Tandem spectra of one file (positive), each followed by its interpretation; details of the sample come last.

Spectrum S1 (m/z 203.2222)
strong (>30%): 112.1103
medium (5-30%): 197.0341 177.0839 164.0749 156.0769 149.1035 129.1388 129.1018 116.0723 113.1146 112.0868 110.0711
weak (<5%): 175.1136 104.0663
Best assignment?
Best ion formula, uncertain: C10H27N4+. This scan alone may not settle the call. Much of the strong signal is not assigned to this ion. Retention time: 48 s.

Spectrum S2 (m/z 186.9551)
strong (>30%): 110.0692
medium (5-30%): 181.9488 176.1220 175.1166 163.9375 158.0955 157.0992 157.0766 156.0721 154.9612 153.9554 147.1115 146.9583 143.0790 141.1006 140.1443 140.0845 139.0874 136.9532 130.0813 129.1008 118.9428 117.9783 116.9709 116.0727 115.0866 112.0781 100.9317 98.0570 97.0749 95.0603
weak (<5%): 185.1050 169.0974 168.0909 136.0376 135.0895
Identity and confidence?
No confident match or formula. Retention time: 49 s.

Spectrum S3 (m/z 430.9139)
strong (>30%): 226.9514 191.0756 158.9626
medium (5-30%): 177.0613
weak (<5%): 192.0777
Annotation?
Probably not a sample metabolite as such: salt cluster ion, C6O6F9Na4+. Confidence 0.95. Retention time: 55 s.

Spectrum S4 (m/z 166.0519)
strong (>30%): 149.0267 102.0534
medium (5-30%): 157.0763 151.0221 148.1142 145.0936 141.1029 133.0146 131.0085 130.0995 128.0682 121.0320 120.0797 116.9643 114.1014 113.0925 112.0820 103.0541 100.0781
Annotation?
Tentatively Methionine sulfoxide, C[S+]([O-])CCC(N)C(=O)O or a related isomer (C5H11NO3S, [M+H]+). This scan alone may not settle the call. Confidence 0.60. Retention time: 65 s.
Assigned peaks: m/z 102.0534 C4H8NO2+ loss of CH4OS; m/z 121.0320 C4H9O2S+ loss of CH3NO; m/z 149.0267 C5H9O3S+ loss of NH3
Candidates for C5H11NO3S [M+H]+, with the chance of each: Methionine sulfoxide, C[S+]([O-])CCC(N)C(=O)O (0.47); 2-amino-4-methylsulfanyloxybutanoic acid, CSOCCC(N)C(=O)O (0.03); none of these (0.50)

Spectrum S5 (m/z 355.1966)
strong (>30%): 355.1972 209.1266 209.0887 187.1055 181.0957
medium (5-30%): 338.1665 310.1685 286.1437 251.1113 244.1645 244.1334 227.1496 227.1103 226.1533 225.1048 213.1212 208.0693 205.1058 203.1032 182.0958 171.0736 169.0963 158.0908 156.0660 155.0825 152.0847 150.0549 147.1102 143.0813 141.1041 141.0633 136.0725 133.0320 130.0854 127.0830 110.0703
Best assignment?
Ranked ion formulas (unconfirmed): C16H27N4O5+ 0.38. Mass differences fit C5H7NO3 to 226.1533. Low-mass fragments fit 147.1102 C6H15N2O2+. Retention time: 81 s.

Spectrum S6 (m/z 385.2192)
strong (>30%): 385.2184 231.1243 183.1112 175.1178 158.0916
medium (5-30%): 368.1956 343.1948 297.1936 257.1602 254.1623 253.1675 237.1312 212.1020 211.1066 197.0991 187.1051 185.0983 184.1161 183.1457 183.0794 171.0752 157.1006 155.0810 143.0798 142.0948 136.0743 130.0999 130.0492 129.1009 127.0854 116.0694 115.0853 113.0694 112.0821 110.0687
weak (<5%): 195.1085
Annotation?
Ranked ion formulas (unconfirmed): C16H29N6O5+ 0.10. Low-mass fragments fit 157.1006 C12H13+, 130.0492 C5H8NO3+, 116.0694 C5H10NO2+, 115.0853 C5H11N2O+. Retention time: 113 s.

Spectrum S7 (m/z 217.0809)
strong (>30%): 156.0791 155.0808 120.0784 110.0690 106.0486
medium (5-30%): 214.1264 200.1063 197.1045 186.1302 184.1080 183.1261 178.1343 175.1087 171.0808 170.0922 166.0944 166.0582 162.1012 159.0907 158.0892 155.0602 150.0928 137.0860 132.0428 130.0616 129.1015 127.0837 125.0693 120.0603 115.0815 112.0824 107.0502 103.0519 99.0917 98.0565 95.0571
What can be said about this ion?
Low-mass fragments fit 106.0486 C3H8NO3+, 99.0917 C5H11N2+. Retention time: 135 s.

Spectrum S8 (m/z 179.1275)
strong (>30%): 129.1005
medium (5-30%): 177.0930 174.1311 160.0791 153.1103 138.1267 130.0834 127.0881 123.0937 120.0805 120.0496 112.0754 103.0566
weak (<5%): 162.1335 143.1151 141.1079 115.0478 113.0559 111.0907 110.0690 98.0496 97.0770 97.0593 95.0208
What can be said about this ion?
Low-mass fragments fit 120.0805 C8H10N+. Retention time: 141 s.

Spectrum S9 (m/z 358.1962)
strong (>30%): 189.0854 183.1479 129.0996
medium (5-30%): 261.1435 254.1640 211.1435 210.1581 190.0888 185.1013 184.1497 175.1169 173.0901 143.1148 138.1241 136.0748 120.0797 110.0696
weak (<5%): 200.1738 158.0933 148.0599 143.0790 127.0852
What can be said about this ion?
Tentatively Pro-Ile-Glu, CCC(C)C(NC(=O)C1CCCN1)C(=O)NC(CCC(=O)O)C(=O)O or a related isomer (C16H27N3O6, [M+H]+). Confidence 0.50. Retention time: 142 s.
Assigned peaks: m/z 110.0696 C5H8N3+; m/z 120.0797 C8H10N+; m/z 127.0852 C6H11N2O+; m/z 136.0748 C8H10NO+; m/z 143.0790 C6H11N2O2+; m/z 148.0599 C5H10NO4+; m/z 173.0901 C7H13N2O3+ loss of C9H15NO3; m/z 183.1479 C10H19N2O+ loss of C6H9NO5; m/z 189.0854 C7H13N2O4+ loss of C9H15NO2; m/z 200.1738 C10H22N3O+ loss of C6H6O5; m/z 210.1581 C11H20N3O+ loss of C5H8O5; m/z 211.1435 C11H19N2O2+ loss of C5H9NO4; m/z 261.1435 C11H21N2O5+ loss of C5H7NO

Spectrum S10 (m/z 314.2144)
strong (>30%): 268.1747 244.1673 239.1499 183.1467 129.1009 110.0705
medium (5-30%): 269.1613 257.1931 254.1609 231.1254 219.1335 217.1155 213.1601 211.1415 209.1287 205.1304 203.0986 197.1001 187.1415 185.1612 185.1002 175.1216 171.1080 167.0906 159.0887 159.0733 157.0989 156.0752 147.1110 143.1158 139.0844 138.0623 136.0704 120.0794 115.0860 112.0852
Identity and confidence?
Low-mass fragments fit 147.1110 C6H15N2O2+, 115.0860 C5H11N2O+. Retention time: 143 s.

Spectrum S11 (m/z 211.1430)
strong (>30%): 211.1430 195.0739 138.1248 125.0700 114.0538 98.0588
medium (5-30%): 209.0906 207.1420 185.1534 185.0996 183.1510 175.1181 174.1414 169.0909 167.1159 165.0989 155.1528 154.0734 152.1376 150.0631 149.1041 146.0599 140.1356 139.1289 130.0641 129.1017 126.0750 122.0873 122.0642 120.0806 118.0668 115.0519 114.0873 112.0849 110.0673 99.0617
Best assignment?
Tentatively Cyclo(proline-leucine), CC(C)CC1NC(=O)C2CCCN2C1=O or a related isomer (C11H18N2O2, [M+H]+). Confidence 0.58. Retention time: 169 s.
Assigned peaks: m/z 98.0588 C5H8NO+ loss of C6H11NO; m/z 114.0538 C5H8NO2+ loss of C6H11N; m/z 115.0519 C9H7+ loss of C2H12N2O2; m/z 120.0806 C8H10N+ loss of C3H9NO2; m/z 125.0700 C6H9N2O+ loss of C5H10O; m/z 129.1017 C6H13N2O+ loss of C5H6O; m/z 130.0641 C9H8N+ loss of C2H11NO2; m/z 155.1528 C9H19N2+ loss of C2O2; m/z 167.1159 C9H15N2O+ loss of C2H4O; m/z 211.1430 C11H19N2O2+ precursor
Candidates for C11H18N2O2 [M+H]+, with the chance of each: Cyclo(proline-leucine), CC(C)CC1NC(=O)C2CCCN2C1=O (0.58); none of these (0.42)

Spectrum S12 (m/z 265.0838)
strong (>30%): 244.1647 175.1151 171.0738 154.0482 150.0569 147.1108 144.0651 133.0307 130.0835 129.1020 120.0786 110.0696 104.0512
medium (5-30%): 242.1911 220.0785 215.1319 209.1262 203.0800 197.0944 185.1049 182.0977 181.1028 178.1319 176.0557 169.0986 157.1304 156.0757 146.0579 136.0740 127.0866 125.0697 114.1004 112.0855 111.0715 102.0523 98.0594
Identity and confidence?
Ion C9H17N2O5S+, likely [M+H]+ of C9H16N2O5S; structure open. This scan alone may not settle the call. Confidence 0.91. Retention time: 172 s.
Assigned peaks: m/z 98.0594 C5H8NO+ loss of C4H9NO4S; m/z 104.0512 C4H10NS+ loss of C5H7NO5; m/z 120.0786 C8H10N+ loss of CH7NO5S; m/z 125.0697 C6H9N2O+ loss of C3H8O4S; m/z 127.0866 C6H11N2O+ loss of C3H6O4S; m/z 129.1020 C6H13N2O+ loss of C3H4O4S; m/z 133.0307 C5H9O2S+ loss of C4H8N2O3; m/z 136.0740 C8H10NO+ loss of CH7NO4S; m/z 144.0651 C6H10NO3+ loss of C3H7NO2S; m/z 147.1108 C6H15N2O2+ loss of C3H2O3S; m/z 150.0569 C5H12NO2S+ loss of C4H5NO3; m/z 154.0482 C7H8NO3+ loss of C2H9NO2S; m/z 171.0738 C7H11N2O3+ loss of C2H6O2S
Candidates for C9H16N2O5S [M+H]+, with the chance of each: CSCCC(NC(=O)CC(N)C(=O)O)C(=O)O (0.20); Asp-Met, CSCCC(NC(=O)C(N)CC(=O)O)C(=O)O (0.06); none of these (0.74)

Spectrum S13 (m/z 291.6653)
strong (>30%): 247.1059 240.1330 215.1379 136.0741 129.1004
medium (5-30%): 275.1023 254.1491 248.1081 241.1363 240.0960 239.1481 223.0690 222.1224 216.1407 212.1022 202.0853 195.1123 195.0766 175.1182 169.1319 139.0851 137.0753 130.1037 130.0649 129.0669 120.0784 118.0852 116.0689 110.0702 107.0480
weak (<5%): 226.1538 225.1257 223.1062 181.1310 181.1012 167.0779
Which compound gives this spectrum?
Unassigned. Retention time: 181 s.

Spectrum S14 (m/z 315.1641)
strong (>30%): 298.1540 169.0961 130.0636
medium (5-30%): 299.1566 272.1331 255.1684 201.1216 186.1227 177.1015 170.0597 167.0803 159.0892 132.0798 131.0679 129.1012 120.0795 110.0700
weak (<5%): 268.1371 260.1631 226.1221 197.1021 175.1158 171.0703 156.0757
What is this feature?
Mass differences fit C5H7NO3 to 186.1227. Low-mass fragments fit 132.0798 C9H10N+. Retention time: 202 s.

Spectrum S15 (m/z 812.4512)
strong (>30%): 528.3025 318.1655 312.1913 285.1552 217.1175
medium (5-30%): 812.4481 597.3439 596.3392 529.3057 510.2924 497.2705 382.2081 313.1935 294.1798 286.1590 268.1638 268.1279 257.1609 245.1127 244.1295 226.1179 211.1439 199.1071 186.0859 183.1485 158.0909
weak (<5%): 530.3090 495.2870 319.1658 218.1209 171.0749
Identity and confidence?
Ion C36H62N9O12+, likely [M+H]+ of C36H61N9O12; structure open. Confidence 0.80. Retention time: 248 s.
Assigned peaks: m/z 158.0909 C6H12N3O2+; m/z 171.0749 C7H11N2O3+; m/z 183.1485 C10H19N2O+; m/z 186.0859 C7H12N3O3+; m/z 199.1071 C9H15N2O3+; m/z 211.1439 C11H19N2O2+; m/z 226.1179 C10H16N3O3+; m/z 268.1638 C13H22N3O3+; m/z 294.1798 C15H24N3O3+; m/z 812.4481 C36H62N9O12+ precursor

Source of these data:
Source: Staphylococcus aureus
MS platform: maXis
Preparation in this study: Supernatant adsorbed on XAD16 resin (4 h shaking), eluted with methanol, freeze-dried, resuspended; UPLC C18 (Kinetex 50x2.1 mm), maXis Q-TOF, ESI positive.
This injection: setting: anaerobic culture; method: C18 reversed phase, ESI positive, maXis Q-TOF; strain: JE2; material: culture supernatant XAD16 extract; treatment: monoculture; medium: BHI liquid medium
Project: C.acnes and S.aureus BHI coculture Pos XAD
